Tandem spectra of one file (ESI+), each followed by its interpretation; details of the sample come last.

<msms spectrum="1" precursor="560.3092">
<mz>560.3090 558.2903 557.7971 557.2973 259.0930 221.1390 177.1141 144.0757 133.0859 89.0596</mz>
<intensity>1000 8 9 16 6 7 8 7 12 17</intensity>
<label>"C27H46NO11+ (precursor)" "" "" "" "" "C10H21O5+" "C8H17O4+" "" "C6H13O3+" "C4H9O2+"</label>
</msms>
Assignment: Best ion formula, uncertain: C27H46NO11+. This ion alone may not settle the call. Estimated probability 0.77. Observed at 4.0 min.

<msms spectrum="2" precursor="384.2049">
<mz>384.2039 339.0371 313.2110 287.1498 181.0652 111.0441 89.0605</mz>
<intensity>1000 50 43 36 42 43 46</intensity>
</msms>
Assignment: Best ion formula, uncertain: C23H27N3NaO+. A better scan would help confirm this. Observed at 3.6 min.

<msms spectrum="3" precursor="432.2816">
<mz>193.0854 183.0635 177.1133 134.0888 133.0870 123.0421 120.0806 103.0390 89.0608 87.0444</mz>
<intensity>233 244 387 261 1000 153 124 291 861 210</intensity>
<label>"C11H13O3+" "" "C8H17O4+" "" "C6H13O3+" "" "" "C4H7O3+" "C4H9O2+" "C4H7O2+"</label>
</msms>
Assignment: [M+NH4]+ of C18H38O10, probably Nonaethylene glycol, OCCOCCOCCOCCOCCOCCOCCOCCOCCO. Estimated probability 0.80. Observed at 3.0 min.
Possible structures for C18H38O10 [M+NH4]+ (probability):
Nonaethylene glycol, OCCOCCOCCOCCOCCOCCOCCOCCOCCO 0.80
something else 0.20

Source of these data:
Organism or sample type: Homo sapiens
Acquired on: maXis
Preparation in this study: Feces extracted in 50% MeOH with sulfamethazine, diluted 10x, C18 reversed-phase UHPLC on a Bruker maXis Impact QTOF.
Treatment: no buffer
Material: feces
Extract: 50% methanol
Clinical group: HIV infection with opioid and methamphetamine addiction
Method: C18 RP-UHPLC, Bruker maXis Impact
Data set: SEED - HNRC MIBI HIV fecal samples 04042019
Keywords: CMI, SEED, HIV, fecal, Human
